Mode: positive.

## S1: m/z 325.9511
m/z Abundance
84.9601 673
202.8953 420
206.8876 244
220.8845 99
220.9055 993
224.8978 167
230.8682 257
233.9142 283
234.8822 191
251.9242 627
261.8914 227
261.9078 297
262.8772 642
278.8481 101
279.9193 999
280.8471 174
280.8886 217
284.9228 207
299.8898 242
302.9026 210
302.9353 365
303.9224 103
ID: Likely inorganic or metal-containing ion. Retention time: 12.2 min.

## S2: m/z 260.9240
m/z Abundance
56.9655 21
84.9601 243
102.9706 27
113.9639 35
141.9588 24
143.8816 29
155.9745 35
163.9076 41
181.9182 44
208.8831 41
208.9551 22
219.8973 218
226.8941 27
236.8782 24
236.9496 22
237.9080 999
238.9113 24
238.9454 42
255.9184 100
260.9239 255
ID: Likely inorganic or metal-containing ion. Retention time: 12.3 min.

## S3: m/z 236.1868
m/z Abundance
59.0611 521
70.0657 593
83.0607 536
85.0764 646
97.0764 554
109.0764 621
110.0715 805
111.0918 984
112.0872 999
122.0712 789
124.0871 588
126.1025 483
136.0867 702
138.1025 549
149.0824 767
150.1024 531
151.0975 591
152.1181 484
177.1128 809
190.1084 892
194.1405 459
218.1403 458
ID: Neutral losses: C3H6 to 194.1405, C3H9N to 177.1128. By mass alone: 152.1181 C8H14N3+, 150.1024 C8H12N3+, 149.0824 C7H9N4+, 138.1025 C7H12N3+, 136.0867 C7H10N3+, 126.1025 C6H12N3+, 124.0871 C6H10N3+, 122.0712 C6H8N3+, 112.0872 C5H10N3+, 111.0918 C6H11N2+, 110.0715 C5H8N3+, 109.0764 C6H9N2+, 97.0764 C5H9N2+, 85.0764 C4H9N2+, 83.0607 C4H7N2+, 59.0611 C2H7N2+. Retention time: 9.9 min.

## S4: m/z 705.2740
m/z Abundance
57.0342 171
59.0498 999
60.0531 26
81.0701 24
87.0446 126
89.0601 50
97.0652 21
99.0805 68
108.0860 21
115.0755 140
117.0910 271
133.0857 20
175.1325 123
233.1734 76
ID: By mass alone: 115.0755 C6H11O2+, 99.0805 C6H11O+, 89.0601 C4H9O2+, 87.0446 C4H7O2+, 59.0498 C3H7O+, 57.0342 C3H5O+. Retention time: 11.0 min.

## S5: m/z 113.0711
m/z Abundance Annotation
54.0345 130 C3H4N+
58.0658 21
60.0450 27
68.0500 27
69.0340 38
69.0704 24
70.0293 39
70.0657 114 C4H8N+
71.0609 51 C3H7N2+
72.0813 28
79.0546 23
83.0608 999 C4H7N2+
84.0641 33
85.0764 38
86.0604 24
95.0607 65 C5H7N2+
96.0083 22
96.0810 69
97.0764 21
113.0711 101 precursor
ID: C5H9N2O+; most likely C5H8N2O as [M+H]+. No structure assigned. Retention time: 12.0 min.

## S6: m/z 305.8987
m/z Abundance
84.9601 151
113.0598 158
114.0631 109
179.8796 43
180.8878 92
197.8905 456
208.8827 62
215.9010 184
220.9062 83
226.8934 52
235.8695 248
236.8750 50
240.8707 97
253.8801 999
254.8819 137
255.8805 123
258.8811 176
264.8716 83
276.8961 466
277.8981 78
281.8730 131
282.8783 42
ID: Likely inorganic or metal-containing ion. Retention time: 12.3 min.

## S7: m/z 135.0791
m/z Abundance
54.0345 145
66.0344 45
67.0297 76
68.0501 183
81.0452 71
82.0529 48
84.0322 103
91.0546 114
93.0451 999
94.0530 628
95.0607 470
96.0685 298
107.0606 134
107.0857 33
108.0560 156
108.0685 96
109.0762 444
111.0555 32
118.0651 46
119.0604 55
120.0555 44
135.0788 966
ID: By mass alone: 119.0604 C7H7N2+, 108.0560 C5H6N3+, 107.0606 C6H7N2+, 95.0607 C5H7N2+, 93.0451 C5H5N2+, 91.0546 C7H7+, 81.0452 C4H5N2+, 68.0501 C4H6N+, 67.0297 C3H3N2+. Retention time: 11.9 min.

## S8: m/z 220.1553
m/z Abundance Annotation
59.0610 258 C2H7N2+
80.9483 304
82.9454 200
85.0765 191 C4H9N2+
109.0764 233 C6H9N2+
110.0714 535 C5H8N3+
111.0918 967 C6H11N2+
112.0872 999 C5H10N3+
124.0867 189 C6H10N3+
136.0868 345 C7H10N3+
137.0818 339 C6H9N4+
137.1066 215 C8H13N2+
138.1025 271 C7H12N3+
149.0819 186 C7H9N4+
161.0823 253 C8H9N4+
162.1022 303 C9H12N3+
177.1130 363
178.1090 408 C8H12N5+
179.0926 482
179.1293 263 C9H15N4+
202.1590 196
220.1535 310 precursor
ID: Tentative composition C11H18N5+. Retention time: 12.1 min.

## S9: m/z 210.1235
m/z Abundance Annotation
56.0503 456 C3H6N+
59.0611 382 C2H7N2+
81.0451 405 C4H5N2+
83.0608 549 C4H7N2+
95.0859 597 C7H11+
97.0647 338 C6H9O+
97.0763 500 C5H9N2+
98.0717 448 C4H8N3+
110.0717 630 C5H8N3+
111.0917 518 C6H11N2+
112.0870 364 C5H10N3+
113.0595 344 C6H9O2+
122.0712 657 C6H8N3+
123.0797 455
124.0870 662 C6H10N3+
138.1023 337 C7H12N3+
150.1021 396 C8H12N3+
154.0859 334 C8H12NO2+
163.0977 999
165.1134 482
193.1443 347
210.1212 461
ID: Tentative composition C10H16N3O2+. Retention time: 11.7 min.

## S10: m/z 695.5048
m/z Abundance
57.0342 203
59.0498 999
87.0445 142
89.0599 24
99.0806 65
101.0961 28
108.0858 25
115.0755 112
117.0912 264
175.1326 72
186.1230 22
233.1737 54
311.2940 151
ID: By mass alone: 117.0912 C6H13O2+, 115.0755 C6H11O2+, 99.0806 C6H11O+, 87.0445 C4H7O2+, 59.0498 C3H7O+, 57.0342 C3H5O+. Ranked ion formulas (unconfirmed): C47H67O4+, score 0.18. Retention time: 11.5 min.

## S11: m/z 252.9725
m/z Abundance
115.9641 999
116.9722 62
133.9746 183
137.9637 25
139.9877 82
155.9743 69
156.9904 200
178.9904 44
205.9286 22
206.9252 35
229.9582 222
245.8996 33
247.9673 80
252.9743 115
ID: Likely inorganic or metal-containing ion. Retention time: 12.1 min.

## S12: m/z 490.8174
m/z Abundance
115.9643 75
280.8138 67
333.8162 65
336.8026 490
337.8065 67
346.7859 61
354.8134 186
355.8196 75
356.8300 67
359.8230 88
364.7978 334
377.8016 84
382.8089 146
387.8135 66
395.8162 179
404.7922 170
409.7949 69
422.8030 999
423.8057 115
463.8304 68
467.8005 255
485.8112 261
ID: Likely inorganic or metal-containing ion. Retention time: 12.1 min.

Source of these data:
Acquired on: Q Exactive
Sample: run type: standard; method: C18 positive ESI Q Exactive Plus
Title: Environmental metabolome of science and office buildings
Keywords: built environment
Accession: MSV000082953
